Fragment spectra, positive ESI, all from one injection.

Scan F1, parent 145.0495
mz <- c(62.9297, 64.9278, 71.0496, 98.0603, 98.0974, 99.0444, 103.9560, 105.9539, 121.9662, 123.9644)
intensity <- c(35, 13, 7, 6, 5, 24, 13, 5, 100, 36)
Composition C6H9O4+; not identified further. Some main peaks are unassigned, so the spectrum may be mixed. tR 4.7 min.

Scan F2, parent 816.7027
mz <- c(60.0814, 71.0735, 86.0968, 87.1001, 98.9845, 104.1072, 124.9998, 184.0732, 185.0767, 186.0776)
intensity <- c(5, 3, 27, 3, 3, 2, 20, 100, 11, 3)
Probably SM 42:1;O2, C47H95N2O6P, as [M+H]+. The selected precursor is its M+1 isotope peak. tR 4.9 min.

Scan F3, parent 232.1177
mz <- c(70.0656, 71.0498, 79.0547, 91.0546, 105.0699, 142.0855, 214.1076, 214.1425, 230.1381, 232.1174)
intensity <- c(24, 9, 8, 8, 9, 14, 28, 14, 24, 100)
Best ion formula, uncertain: C10H18NO5+. This spectrum alone may not be enough to confirm it. tR 4.9 min.
Peak formulas, by exact mass: 70.0656 C4H8N+ loss of C6H10O5; 71.0498 C4H7O+ loss of C6H11NO4; 79.0547 C6H7+ loss of C4H11NO5; 91.0546 C7H7+ loss of C3H11NO5; 105.0699 C8H9+ loss of C2H9NO5; 214.1076 C10H16NO4+ loss of H2O; 232.1174 C10H18NO5+ (precursor)

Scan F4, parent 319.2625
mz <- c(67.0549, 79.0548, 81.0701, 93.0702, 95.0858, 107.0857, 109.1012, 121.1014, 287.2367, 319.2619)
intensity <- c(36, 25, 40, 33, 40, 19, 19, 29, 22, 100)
Tentatively the lipid FA 20:3;O methyl ester (C21H36O3, [M+H-H2O]+). tR 4.9 min.
Peak formulas, by exact mass: 67.0549 C5H7+; 79.0548 C6H7+; 81.0701 C6H9+; 93.0702 C7H9+; 95.0858 C7H11+; 107.0857 C8H11+; 109.1012 C8H13+; 121.1014 C9H13+ loss of C12H22O2; 287.2367 C20H31O+ loss of CH4O; 319.2619 C21H35O2+ (precursor)

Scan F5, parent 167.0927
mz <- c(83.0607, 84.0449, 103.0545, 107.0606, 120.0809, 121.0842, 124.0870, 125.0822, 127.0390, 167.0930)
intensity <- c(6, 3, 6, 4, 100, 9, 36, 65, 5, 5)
Composition C7H11N4O+; not identified further. tR 5.0 min.
Peak formulas, by exact mass: 83.0607 C4H7N2+ loss of C3H4N2O; 124.0870 C6H10N3+ loss of HNCO; 125.0822 C5H9N4+ loss of C2H2O; 167.0930 C7H11N4O+ (precursor)

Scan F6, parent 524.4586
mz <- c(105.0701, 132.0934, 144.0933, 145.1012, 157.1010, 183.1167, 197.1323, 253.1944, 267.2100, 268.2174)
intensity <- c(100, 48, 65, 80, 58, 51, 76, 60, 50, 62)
By mass alone: 157.1010 C12H13+, 145.1012 C11H13+, 105.0701 C8H9+. Formula candidates: C32H63NO2P+ (score 0.09, explains 94%). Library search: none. tR 5.1 min.

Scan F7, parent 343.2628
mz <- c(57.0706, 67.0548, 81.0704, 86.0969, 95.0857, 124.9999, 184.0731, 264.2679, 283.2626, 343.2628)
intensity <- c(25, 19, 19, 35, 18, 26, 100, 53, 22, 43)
By mass alone: 95.0857 C7H11+, 86.0969 C5H12N+, 81.0704 C6H9+, 67.0548 C5H7+, 57.0706 C4H9+. Formula: undetermined. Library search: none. tR 5.4 min.

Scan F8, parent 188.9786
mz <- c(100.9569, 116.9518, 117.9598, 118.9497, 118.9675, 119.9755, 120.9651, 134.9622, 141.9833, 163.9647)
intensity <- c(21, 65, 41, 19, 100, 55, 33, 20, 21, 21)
Reads as inorganic or metal-containing ion. tR 5.7 min.

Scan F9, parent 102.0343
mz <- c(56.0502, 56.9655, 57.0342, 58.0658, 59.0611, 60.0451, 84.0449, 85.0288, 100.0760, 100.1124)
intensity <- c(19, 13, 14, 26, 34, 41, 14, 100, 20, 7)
Formula: undetermined. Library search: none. tR 5.7 min.

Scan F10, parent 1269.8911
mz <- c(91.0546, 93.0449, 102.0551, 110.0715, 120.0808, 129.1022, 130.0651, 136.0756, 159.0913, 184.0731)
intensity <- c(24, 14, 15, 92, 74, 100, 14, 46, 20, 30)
By mass alone: 159.0913 C10H11N2+, 130.0651 C9H8N+, 120.0808 C8H10N+, 102.0551 C4H8NO2+, 93.0449 C5H5N2+, 91.0546 C7H7+. Commonly read as 159.0913 (tryptophan immonium), 120.0808 (phenylalanine immonium), 91.0546 (benzyl or tropylium), though other structures fit. Formula: undetermined. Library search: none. tR 5.8 min.

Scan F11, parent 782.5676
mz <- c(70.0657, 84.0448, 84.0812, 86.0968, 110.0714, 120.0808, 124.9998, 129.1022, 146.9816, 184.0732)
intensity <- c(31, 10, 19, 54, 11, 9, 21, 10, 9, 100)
Best ion formula, uncertain: C42H82NNaO8P+. Class: Glycerophospholipids. tR 5.8 min.
Peak formulas, by exact mass: 70.0657 C4H8N+; 84.0448 C4H6NO+; 84.0812 C5H10N+; 86.0968 C5H12N+; 120.0808 C8H10N+; 146.9816 C2H5NaO4P+

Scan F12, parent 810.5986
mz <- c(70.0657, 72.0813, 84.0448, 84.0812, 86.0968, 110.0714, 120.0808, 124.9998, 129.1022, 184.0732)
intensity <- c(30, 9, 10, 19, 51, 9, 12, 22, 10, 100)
Likely formula C46H84NO8P ([M+H]+, ion C46H85NO8P+). Class: Glycerophospholipids. tR 5.9 min.
Peak formulas, by exact mass: 70.0657 C4H8N+; 72.0813 C4H10N+; 84.0448 C4H6NO+; 84.0812 C5H10N+; 86.0968 C5H12N+; 120.0808 C8H10N+; 124.9998 C2H6O4P+; 184.0732 C5H15NO4P+

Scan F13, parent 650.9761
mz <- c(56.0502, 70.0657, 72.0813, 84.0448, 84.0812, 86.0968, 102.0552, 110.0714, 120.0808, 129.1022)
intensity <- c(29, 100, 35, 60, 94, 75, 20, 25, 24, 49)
By mass alone: 120.0808 C8H10N+, 102.0552 C4H8NO2+, 86.0968 C5H12N+, 84.0812 C5H10N+, 84.0448 C4H6NO+, 72.0813 C4H10N+, 70.0657 C4H8N+, 56.0502 C3H6N+. Commonly read as 120.0808 (phenylalanine immonium), 84.0812 (lysine or pipecolate immonium), 84.0448 (glutamate or glutamine fragment), though other structures fit. Formula: undetermined. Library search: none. tR 5.9 min.

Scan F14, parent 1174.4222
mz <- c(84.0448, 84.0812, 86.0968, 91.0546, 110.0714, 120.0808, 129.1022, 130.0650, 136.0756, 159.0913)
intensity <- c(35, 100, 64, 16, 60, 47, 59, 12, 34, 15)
By mass alone: 159.0913 C10H11N2+, 130.0650 C9H8N+, 120.0808 C8H10N+, 91.0546 C7H7+, 86.0968 C5H12N+, 84.0812 C5H10N+, 84.0448 C4H6NO+. Commonly read as 159.0913 (tryptophan immonium), 120.0808 (phenylalanine immonium), 91.0546 (benzyl or tropylium), though other structures fit. Formula: undetermined. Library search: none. tR 5.9 min.

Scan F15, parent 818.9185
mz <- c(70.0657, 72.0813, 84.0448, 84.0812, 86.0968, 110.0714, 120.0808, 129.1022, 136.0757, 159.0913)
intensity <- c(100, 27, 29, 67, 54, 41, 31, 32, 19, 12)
By mass alone: 159.0913 C10H11N2+, 120.0808 C8H10N+, 86.0968 C5H12N+, 84.0812 C5H10N+, 84.0448 C4H6NO+, 72.0813 C4H10N+, 70.0657 C4H8N+. Commonly read as 120.0808 (phenylalanine immonium), 84.0812 (lysine or pipecolate immonium), 84.0448 (glutamate or glutamine fragment), though other structures fit. Formula: undetermined. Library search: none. tR 5.9 min.

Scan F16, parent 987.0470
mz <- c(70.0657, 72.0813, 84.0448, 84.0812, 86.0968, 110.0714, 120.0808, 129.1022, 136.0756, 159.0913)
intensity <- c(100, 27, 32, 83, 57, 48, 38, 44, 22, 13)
By mass alone: 159.0913 C10H11N2+, 120.0808 C8H10N+, 86.0968 C5H12N+, 84.0812 C5H10N+, 84.0448 C4H6NO+, 72.0813 C4H10N+, 70.0657 C4H8N+. Commonly read as 120.0808 (phenylalanine immonium), 86.0968 (leucine or isoleucine immonium), 84.0812 (lysine or pipecolate immonium), though other structures fit. Formula: undetermined. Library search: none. tR 5.9 min.

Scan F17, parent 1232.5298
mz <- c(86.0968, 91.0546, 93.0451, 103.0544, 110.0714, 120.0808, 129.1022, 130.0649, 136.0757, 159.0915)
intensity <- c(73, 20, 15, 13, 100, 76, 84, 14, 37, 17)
By mass alone: 159.0915 C10H11N2+, 130.0649 C9H8N+, 120.0808 C8H10N+, 103.0544 C8H7+, 93.0451 C5H5N2+, 91.0546 C7H7+, 86.0968 C5H12N+. Commonly read as 159.0915 (tryptophan immonium), 120.0808 (phenylalanine immonium), 91.0546 (benzyl or tropylium), though other structures fit. Formula: undetermined. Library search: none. tR 5.9 min.

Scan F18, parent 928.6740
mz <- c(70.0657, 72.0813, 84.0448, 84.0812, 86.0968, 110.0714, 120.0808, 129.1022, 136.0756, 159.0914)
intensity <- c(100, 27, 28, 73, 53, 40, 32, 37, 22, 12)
By mass alone: 159.0914 C10H11N2+, 120.0808 C8H10N+, 86.0968 C5H12N+, 84.0812 C5H10N+, 84.0448 C4H6NO+, 72.0813 C4H10N+, 70.0657 C4H8N+. Commonly read as 120.0808 (phenylalanine immonium), 86.0968 (leucine or isoleucine immonium), 84.0812 (lysine or pipecolate immonium), though other structures fit. Formula: undetermined. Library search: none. tR 5.9 min.

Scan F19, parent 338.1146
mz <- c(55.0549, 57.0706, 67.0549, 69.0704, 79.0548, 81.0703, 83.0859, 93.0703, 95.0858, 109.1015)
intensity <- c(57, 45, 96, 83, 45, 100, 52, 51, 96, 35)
Formula candidates: C16H21NO5P+ (score 0.58, explains 85%); C17H21ClNO4+ (score 0.20, explains 88%). Top candidate: [M+H]+ of C16H20NO5P. If C16H21NO5P+: peaks explained: 109.1015 C8H13+, 95.0858 C7H11+, 93.0703 C7H9+, 83.0859 C6H11+, 81.0703 C6H9+, 79.0548 C6H7+, 69.0704 C5H9+, 67.0549 C5H7+, 57.0706 C4H9+, 55.0549 C4H7+. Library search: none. tR 5.9 min.

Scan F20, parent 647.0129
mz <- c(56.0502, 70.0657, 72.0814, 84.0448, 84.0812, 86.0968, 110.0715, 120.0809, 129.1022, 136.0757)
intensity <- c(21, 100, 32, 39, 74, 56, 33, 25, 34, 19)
By mass alone: 120.0809 C8H10N+, 86.0968 C5H12N+, 84.0812 C5H10N+, 84.0448 C4H6NO+, 72.0814 C4H10N+, 70.0657 C4H8N+, 56.0502 C3H6N+. Commonly read as 120.0809 (phenylalanine immonium), 84.0812 (lysine or pipecolate immonium), 84.0448 (glutamate or glutamine fragment), though other structures fit. Formula: undetermined. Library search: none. tR 6.0 min.

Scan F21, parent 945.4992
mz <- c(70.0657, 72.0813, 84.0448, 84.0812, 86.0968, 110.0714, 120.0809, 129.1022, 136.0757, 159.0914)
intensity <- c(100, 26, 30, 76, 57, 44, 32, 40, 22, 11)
By mass alone: 159.0914 C10H11N2+, 120.0809 C8H10N+, 86.0968 C5H12N+, 84.0812 C5H10N+, 84.0448 C4H6NO+, 72.0813 C4H10N+, 70.0657 C4H8N+. Commonly read as 120.0809 (phenylalanine immonium), 86.0968 (leucine or isoleucine immonium), 84.0812 (lysine or pipecolate immonium), though other structures fit. Formula: undetermined. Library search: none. tR 6.0 min.

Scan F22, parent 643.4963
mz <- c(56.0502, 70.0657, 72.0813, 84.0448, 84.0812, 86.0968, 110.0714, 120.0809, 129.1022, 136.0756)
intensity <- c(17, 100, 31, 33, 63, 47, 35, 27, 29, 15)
By mass alone: 120.0809 C8H10N+, 86.0968 C5H12N+, 84.0812 C5H10N+, 84.0448 C4H6NO+, 72.0813 C4H10N+, 70.0657 C4H8N+, 56.0502 C3H6N+. Commonly read as 120.0809 (phenylalanine immonium), 86.0968 (leucine or isoleucine immonium), 84.0812 (lysine or pipecolate immonium), though other structures fit. Formula: undetermined. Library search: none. tR 6.0 min.

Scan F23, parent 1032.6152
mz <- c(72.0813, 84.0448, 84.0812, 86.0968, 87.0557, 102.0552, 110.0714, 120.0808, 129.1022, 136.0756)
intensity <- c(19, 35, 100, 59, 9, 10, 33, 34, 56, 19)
By mass alone: 120.0808 C8H10N+, 110.0714 C5H8N3+, 102.0552 C4H8NO2+, 87.0557 C3H7N2O+, 86.0968 C5H12N+, 84.0812 C5H10N+, 84.0448 C4H6NO+, 72.0813 C4H10N+. Commonly read as 120.0808 (phenylalanine immonium), 110.0714 (histidine immonium), 86.0968 (leucine or isoleucine immonium), though other structures fit. Formula: undetermined. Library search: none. tR 6.0 min.

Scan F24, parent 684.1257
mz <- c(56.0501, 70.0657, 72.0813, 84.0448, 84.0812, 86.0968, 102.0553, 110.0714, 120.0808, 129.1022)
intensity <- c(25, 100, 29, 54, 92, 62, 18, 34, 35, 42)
By mass alone: 120.0808 C8H10N+, 110.0714 C5H8N3+, 102.0553 C4H8NO2+, 86.0968 C5H12N+, 84.0812 C5H10N+, 84.0448 C4H6NO+, 72.0813 C4H10N+, 70.0657 C4H8N+, 56.0501 C3H6N+. Commonly read as 120.0808 (phenylalanine immonium), 110.0714 (histidine immonium), 86.0968 (leucine or isoleucine immonium), though other structures fit. Formula: undetermined. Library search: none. tR 6.1 min.

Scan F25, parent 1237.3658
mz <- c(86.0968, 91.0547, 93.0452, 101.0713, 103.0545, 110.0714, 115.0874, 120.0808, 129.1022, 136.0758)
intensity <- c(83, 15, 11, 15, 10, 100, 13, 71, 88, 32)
By mass alone: 120.0808 C8H10N+, 115.0874 C5H11N2O+, 103.0545 C8H7+, 101.0713 C4H9N2O+, 93.0452 C5H5N2+, 91.0547 C7H7+, 86.0968 C5H12N+. Commonly read as 120.0808 (phenylalanine immonium), 91.0547 (benzyl or tropylium), 86.0968 (leucine or isoleucine immonium), though other structures fit. Formula: undetermined. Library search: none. tR 6.1 min.

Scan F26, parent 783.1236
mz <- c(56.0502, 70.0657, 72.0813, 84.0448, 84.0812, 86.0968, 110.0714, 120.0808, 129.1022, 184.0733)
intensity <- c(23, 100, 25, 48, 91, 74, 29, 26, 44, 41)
By mass alone: 120.0808 C8H10N+, 110.0714 C5H8N3+, 86.0968 C5H12N+, 84.0812 C5H10N+, 84.0448 C4H6NO+, 72.0813 C4H10N+, 70.0657 C4H8N+, 56.0502 C3H6N+. Commonly read as 120.0808 (phenylalanine immonium), 110.0714 (histidine immonium), 84.0812 (lysine or pipecolate immonium), though other structures fit. Formula: undetermined. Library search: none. tR 6.2 min.

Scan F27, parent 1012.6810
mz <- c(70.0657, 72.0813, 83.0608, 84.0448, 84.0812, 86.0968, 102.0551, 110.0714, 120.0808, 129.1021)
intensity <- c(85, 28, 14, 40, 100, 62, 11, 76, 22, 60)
By mass alone: 120.0808 C8H10N+, 102.0551 C4H8NO2+, 86.0968 C5H12N+, 84.0812 C5H10N+, 84.0448 C4H6NO+, 83.0608 C4H7N2+, 72.0813 C4H10N+, 70.0657 C4H8N+. Commonly read as 120.0808 (phenylalanine immonium), 86.0968 (leucine or isoleucine immonium), 84.0812 (lysine or pipecolate immonium), though other structures fit. Formula: undetermined. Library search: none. tR 6.2 min.

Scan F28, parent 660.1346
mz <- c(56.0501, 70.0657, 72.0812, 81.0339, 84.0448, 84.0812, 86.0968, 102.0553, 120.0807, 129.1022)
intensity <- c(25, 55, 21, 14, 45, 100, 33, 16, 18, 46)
By mass alone: 120.0807 C8H10N+, 102.0553 C4H8NO2+, 86.0968 C5H12N+, 84.0812 C5H10N+, 84.0448 C4H6NO+, 81.0339 C5H5O+, 72.0812 C4H10N+, 70.0657 C4H8N+, 56.0501 C3H6N+. Commonly read as 120.0807 (phenylalanine immonium), 86.0968 (leucine or isoleucine immonium), 84.0812 (lysine or pipecolate immonium), though other structures fit. Formula: undetermined. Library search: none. tR 6.2 min.

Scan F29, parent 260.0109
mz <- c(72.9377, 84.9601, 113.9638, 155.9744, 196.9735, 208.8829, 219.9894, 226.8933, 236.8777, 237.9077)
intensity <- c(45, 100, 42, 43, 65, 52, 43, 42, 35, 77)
Formula: undetermined. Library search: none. tR 6.2 min.

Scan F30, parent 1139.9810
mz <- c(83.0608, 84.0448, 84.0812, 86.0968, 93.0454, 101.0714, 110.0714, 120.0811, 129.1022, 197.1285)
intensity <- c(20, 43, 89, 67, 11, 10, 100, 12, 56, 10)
By mass alone: 120.0811 C8H10N+, 101.0714 C4H9N2O+, 86.0968 C5H12N+, 84.0812 C5H10N+, 84.0448 C4H6NO+, 83.0608 C4H7N2+. Commonly read as 86.0968 (leucine or isoleucine immonium), 84.0812 (lysine or pipecolate immonium), 84.0448 (glutamate or glutamine fragment), though other structures fit. Formula: undetermined. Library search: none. tR 6.2 min.

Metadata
Source: Mus musculus
Acquired on: Q Exactive Plus
Study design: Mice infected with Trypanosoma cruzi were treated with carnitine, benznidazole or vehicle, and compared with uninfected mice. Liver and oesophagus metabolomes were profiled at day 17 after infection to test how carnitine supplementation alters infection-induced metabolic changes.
Time: 17 days after infection
Method: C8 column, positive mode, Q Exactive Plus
Treatment: infected, benznidazole
Strain: C3H/HeJ
Material: liver
Health: acute Chagas disease
Title: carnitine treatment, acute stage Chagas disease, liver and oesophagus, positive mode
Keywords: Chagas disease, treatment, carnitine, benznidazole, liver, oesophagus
